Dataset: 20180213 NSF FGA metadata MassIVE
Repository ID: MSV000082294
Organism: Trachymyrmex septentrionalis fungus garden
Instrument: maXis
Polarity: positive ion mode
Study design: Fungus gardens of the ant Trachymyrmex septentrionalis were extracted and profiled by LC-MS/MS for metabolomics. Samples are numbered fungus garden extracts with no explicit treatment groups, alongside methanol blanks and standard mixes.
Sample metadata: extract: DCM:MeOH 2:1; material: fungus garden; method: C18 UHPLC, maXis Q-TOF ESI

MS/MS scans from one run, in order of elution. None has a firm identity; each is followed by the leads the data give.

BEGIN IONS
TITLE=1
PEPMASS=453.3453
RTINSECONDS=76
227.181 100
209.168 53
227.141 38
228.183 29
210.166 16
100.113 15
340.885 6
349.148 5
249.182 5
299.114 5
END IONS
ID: Best ion formula, uncertain: C24H45N4O4+.
Peak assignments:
- 100.113 C6H14N+
- 227.181 C17H23+
- 249.182 C11H25N2O4+

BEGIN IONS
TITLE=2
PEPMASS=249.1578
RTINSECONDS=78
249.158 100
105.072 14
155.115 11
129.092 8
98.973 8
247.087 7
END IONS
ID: The ion is C12H22N2NaO2+. This ion alone may not settle the call.

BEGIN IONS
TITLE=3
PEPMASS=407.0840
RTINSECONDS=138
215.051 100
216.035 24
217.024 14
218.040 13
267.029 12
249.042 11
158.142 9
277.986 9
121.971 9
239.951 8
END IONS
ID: Tentative formulas, best first: C17H19N4O4S2+ (score 0.21, explains 62%).

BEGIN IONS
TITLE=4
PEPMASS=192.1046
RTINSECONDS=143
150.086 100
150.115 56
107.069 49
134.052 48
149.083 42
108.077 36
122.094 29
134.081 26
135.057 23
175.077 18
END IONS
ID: Losses from the precursor: NH3 to 175.077.

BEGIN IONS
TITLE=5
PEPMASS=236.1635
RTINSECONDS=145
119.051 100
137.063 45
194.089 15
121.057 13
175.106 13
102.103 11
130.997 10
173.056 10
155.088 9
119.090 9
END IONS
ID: Best ion formula, uncertain: C14H22NO2+.

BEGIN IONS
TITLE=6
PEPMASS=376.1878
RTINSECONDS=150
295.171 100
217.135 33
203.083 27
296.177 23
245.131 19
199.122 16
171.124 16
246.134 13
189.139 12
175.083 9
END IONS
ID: Best ion formula, uncertain: C19H26N3O5+. This spectrum alone may not be enough to confirm it.

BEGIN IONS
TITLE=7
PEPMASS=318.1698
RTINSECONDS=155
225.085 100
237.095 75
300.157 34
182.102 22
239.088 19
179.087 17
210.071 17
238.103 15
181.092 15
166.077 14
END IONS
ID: Best ion formula, uncertain: C18H24NO4+. Some main peaks are unassigned, so the spectrum may be mixed.

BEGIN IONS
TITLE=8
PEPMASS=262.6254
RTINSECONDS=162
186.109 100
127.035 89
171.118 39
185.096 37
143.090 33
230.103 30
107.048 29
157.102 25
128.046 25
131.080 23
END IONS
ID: Not annotated.

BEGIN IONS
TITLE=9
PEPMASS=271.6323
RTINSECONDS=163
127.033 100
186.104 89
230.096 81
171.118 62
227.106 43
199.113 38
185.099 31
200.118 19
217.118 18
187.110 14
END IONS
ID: No annotation.

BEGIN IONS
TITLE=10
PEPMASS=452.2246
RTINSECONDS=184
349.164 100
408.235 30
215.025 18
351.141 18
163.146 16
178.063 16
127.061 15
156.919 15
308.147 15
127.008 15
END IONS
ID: Losses from the precursor: CO2 to 408.235.

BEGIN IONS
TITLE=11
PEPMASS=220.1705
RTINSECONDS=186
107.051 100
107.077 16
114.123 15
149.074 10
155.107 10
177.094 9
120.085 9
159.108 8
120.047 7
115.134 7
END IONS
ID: The ion is C14H22NO+. This scan alone may not settle the call. Some main peaks are unassigned, so the spectrum may be mixed.

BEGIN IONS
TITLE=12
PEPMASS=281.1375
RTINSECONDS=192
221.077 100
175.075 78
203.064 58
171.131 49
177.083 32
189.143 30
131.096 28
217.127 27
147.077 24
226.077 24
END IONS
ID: Best ion formula, uncertain: C15H21O5+. Some main peaks are unassigned, so the spectrum may be mixed.

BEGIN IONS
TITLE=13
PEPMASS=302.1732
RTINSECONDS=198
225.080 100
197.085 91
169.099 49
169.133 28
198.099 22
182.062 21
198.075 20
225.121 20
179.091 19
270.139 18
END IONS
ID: Best ion formula, uncertain: C18H24NO3+. This scan alone may not settle the call. Some main peaks are unassigned, so the spectrum may be mixed.

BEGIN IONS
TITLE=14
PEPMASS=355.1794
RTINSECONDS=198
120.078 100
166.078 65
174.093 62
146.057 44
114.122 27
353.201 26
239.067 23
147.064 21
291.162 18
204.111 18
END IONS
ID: Losses from the precursor: CH2O2 + H2O to 291.162.

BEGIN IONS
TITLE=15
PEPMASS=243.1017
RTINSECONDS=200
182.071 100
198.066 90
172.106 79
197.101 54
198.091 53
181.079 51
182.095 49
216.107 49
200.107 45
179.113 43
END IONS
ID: Best ion formula, uncertain: C15H15O3+. Some main peaks are unassigned, so the spectrum may be mixed.

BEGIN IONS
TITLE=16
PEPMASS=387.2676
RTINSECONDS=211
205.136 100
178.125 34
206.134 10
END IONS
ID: Tentative formulas, best first: C20H39N2O3S+ (score 0.24, explains 62%).

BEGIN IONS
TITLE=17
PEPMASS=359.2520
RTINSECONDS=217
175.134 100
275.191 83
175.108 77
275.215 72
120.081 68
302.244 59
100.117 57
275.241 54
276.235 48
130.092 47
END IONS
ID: Small ions: 120.081 C8H10N+.

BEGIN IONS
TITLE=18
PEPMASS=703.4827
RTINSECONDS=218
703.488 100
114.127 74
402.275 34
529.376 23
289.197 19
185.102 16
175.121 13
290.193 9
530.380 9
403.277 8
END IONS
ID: Best ion formula, uncertain: C36H63N8O6+.
Peak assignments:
- 114.127 C7H16N+
- 175.121 C11H15N2+
- 185.102 C7H13N4O2+
- 289.197 C11H25N6O3+
- 402.275 C23H36N3O3+
- 703.488 precursor
Candidates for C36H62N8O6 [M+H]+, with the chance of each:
- CCC(C)C(C(=O)NC(CCCN=C(N)N)C(=O)O)N(C)C(=O)C(CC(C)C)NC(=O)C(Cc1ccccc1)NC(=O)C(CC(C)C)N(C)C (16%)
- something else (84%)

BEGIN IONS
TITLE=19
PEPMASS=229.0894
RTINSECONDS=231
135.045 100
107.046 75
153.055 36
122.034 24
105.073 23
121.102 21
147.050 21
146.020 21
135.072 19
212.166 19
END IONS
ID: Small ions: 121.102 C9H13+.

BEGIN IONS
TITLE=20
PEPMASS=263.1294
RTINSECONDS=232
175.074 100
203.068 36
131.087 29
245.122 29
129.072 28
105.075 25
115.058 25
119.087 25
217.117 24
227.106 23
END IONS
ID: Best ion formula, uncertain: C15H19O4+. Some main peaks are unassigned, so the spectrum may be mixed.

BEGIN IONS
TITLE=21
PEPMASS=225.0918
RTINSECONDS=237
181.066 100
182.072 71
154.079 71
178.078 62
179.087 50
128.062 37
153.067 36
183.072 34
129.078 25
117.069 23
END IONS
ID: Best ion formula, uncertain: C15H13O2+. Some main peaks are unassigned, so the spectrum may be mixed.

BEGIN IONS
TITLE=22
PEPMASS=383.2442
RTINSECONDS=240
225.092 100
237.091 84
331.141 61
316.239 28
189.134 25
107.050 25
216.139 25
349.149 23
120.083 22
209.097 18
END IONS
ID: Unknown.

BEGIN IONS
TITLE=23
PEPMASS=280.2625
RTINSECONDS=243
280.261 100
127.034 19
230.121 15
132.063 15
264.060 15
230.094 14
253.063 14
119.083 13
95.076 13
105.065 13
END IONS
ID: Best ion formula, uncertain: C18H34NO+. This scan alone may not settle the call. Some main peaks are unassigned, so the spectrum may be mixed.

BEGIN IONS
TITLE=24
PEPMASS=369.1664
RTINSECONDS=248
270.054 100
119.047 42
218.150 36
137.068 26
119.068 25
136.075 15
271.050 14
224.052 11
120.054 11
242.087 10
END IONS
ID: Best ion formula, uncertain: C20H26NaO5+. This scan alone may not settle the call. Some main peaks are unassigned, so the spectrum may be mixed.

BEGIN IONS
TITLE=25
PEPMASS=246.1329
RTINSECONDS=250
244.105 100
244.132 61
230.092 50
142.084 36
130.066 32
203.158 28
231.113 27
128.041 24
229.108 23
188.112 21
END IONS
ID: Small ions: 130.066 C9H8N+.

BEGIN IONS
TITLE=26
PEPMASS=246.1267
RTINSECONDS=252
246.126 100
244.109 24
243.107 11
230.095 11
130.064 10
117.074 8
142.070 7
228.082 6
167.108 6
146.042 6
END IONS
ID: Best ion formula, uncertain: C18H16N+.

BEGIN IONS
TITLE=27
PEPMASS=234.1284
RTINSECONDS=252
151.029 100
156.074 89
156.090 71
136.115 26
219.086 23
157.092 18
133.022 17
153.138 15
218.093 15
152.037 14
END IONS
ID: Best ion formula, uncertain: C17H16N+. This scan alone may not settle the call. Some main peaks are unassigned, so the spectrum may be mixed.

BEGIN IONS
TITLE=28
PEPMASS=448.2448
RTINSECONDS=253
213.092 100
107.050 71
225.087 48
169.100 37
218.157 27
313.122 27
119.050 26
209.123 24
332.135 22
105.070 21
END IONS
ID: Small ions: 107.050 C7H7O+, 105.070 C8H9+.

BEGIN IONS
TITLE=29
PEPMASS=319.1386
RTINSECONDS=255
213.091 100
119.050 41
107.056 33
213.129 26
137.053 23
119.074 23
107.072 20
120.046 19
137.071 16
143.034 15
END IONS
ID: Unassigned.

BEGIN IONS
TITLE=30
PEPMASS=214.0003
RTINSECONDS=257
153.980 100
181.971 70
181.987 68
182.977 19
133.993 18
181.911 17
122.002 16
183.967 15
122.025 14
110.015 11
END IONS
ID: The ion is C8H8NO2S2+. This scan alone may not settle the call. Some main peaks are unassigned, so the spectrum may be mixed.

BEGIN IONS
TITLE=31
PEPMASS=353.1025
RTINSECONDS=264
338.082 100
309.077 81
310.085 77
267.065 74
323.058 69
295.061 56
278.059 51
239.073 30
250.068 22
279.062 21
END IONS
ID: Best ion formula, uncertain: C20H17O6+.
Peak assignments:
- 267.065 C16H11O4+ (C4H6O2 lost)
- 295.061 C17H11O5+ (C3H6O lost)
- 309.077 C18H13O5+ (C2H4O lost)

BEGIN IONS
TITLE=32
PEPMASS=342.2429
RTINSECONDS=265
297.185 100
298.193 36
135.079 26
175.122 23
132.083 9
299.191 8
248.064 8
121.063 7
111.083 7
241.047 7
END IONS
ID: Best ion formula, uncertain: C22H32NO2+.
Peak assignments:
- 121.063 C8H9O+
- 135.079 C9H11O+
- 297.185 C20H25O2+ (C2H7N lost)

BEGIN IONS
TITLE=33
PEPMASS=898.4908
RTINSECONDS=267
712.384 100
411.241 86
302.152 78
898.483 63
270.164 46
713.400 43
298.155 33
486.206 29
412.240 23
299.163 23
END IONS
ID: Unknown.

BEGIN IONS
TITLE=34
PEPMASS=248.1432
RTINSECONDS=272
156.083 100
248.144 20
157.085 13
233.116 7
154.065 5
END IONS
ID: Best ion formula, uncertain: C18H18N+. Some main peaks are unassigned, so the spectrum may be mixed.
